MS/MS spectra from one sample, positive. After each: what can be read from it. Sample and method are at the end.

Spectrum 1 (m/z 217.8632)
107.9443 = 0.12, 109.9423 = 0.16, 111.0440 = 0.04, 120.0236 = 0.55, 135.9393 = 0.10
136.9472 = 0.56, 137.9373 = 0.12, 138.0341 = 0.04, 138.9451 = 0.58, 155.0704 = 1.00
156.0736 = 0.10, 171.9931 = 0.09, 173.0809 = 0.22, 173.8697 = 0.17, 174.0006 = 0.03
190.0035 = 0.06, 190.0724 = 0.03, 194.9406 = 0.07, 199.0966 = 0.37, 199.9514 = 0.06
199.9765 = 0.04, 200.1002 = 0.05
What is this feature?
Reads as inorganic or metal-containing ion. Confidence 0.80. Retention time: 839 s.

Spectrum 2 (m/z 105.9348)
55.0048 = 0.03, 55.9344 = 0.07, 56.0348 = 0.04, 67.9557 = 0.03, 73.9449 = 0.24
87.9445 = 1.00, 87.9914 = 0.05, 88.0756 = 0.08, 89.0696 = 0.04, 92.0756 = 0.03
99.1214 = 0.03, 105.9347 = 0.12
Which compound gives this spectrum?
Reads as inorganic or metal-containing ion. Confidence 0.80. Retention time: 840 s.

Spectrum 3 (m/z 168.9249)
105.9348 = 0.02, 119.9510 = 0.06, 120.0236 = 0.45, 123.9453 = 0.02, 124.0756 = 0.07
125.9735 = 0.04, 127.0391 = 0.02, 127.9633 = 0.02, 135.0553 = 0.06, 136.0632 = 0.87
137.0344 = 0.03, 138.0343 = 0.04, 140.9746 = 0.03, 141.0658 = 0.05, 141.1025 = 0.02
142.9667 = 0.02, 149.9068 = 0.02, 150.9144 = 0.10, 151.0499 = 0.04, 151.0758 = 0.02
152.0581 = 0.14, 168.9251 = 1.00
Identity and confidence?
Neutral losses: H2O to 150.9144. No confident formula. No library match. Retention time: 841 s.

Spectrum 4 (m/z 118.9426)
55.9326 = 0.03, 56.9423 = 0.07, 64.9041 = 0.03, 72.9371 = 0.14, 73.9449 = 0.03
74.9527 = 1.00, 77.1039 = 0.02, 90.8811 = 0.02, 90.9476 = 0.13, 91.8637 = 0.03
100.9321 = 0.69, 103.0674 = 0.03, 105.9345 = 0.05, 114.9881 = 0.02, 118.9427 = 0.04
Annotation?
Reads as inorganic or metal-containing ion. Confidence 0.80. Retention time: 845 s.

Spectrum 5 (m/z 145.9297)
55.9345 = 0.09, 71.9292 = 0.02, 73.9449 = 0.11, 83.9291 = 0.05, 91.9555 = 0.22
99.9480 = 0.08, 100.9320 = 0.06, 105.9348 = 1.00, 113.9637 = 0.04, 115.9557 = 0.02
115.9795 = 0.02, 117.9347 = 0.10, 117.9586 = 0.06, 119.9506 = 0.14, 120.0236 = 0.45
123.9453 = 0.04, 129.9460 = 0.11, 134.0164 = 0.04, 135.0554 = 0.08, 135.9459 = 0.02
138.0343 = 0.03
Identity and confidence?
Reads as inorganic or metal-containing ion. Confidence 0.80. Retention time: 846 s.

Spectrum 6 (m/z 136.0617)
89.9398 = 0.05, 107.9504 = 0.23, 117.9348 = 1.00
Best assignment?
Best ion formula, uncertain: C5H6N5+. Much of the strong signal is not assigned to this ion. Retention time: 849 s.

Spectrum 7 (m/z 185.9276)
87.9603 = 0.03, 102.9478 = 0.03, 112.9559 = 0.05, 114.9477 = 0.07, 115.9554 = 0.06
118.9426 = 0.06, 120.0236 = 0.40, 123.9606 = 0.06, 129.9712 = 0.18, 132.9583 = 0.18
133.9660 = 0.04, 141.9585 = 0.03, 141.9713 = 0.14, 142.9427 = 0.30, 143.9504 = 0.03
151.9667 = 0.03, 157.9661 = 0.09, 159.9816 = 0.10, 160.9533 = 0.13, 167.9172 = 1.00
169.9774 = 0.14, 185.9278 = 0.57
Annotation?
Reads as inorganic or metal-containing ion. Confidence 0.80. Retention time: 850 s.

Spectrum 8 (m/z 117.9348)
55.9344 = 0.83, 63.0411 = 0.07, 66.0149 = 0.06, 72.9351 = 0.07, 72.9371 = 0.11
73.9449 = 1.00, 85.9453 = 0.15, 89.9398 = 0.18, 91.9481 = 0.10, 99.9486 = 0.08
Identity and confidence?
Reads as inorganic or metal-containing ion. Confidence 0.80. Retention time: 854 s.

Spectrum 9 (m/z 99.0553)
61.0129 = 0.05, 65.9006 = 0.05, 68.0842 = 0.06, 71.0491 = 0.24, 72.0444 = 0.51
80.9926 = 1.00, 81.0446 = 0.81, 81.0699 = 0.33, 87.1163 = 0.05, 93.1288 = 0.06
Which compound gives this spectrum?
Likely formula C4H6N2O ([M+H]+, ion C4H7N2O+). Retention time: 855 s.

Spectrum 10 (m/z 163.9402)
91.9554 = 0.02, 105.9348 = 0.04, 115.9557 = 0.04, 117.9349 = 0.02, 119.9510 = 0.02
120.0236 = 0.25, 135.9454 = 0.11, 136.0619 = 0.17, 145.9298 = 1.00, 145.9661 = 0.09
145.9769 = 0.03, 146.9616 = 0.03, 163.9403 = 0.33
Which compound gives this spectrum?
Reads as inorganic or metal-containing ion. Confidence 0.80. Retention time: 856 s.

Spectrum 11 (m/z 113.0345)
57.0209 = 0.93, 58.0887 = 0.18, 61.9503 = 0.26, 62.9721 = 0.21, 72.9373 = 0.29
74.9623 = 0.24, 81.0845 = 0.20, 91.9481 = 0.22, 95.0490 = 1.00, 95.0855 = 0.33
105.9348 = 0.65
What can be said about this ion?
Best ion formula, uncertain: C4H5N2O2+. Much of the strong signal is not assigned to this ion. Retention time: 858 s.

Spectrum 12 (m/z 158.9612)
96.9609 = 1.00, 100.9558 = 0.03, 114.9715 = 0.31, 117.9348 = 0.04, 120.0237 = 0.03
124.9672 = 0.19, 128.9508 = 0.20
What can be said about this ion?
Reads as inorganic or metal-containing ion. Confidence 0.80. Retention time: 863 s.

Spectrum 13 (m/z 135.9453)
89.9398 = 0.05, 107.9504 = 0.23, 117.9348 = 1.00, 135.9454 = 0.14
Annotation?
Reads as inorganic or metal-containing ion. Confidence 0.80. Retention time: 866 s.

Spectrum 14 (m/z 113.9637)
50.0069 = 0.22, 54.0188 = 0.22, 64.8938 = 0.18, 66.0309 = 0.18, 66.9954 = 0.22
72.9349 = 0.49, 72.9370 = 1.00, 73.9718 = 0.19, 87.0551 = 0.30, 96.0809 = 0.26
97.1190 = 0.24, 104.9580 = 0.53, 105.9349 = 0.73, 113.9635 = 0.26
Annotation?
No confident formula. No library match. Retention time: 867 s.

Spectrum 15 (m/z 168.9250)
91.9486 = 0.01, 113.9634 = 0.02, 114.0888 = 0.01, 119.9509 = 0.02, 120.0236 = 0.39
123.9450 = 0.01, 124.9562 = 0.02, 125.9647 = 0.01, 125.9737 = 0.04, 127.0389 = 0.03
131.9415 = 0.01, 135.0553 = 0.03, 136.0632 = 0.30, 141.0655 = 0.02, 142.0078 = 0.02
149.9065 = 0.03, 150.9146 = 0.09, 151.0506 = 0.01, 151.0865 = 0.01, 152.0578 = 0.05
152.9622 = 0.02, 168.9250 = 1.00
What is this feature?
Neutral losses: H2O to 150.9146. No confident formula. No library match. Retention time: 873 s.

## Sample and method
Source given for the study: environmental samples
MS platform: LTQ Orbitrap Velos Pro
Preparation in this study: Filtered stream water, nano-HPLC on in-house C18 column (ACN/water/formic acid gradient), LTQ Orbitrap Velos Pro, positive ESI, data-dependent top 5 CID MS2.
Run details: setting: West Elk stream; material: stream water; health: hydraulic fracturing unimpacted; treatment: DBNPA biocide; microcosm type: biotic; time: day 21
Project: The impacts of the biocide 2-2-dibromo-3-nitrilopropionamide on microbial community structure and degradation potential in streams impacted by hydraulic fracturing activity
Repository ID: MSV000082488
